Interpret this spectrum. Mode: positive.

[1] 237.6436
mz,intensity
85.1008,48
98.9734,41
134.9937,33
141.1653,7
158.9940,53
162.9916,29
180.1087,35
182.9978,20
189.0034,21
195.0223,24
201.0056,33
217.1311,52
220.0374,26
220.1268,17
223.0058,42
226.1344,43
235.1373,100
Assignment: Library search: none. No formula scored well. Retention 354 s.

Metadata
Sample origin: Homo sapiens
MS platform: maXis
Extract: ethanol-water 1:1
Method: C18 reverse phase, ESI positive, maXis
Clinical group: healthy
Material: facial skin swab
Dataset: Shiseido skin samples
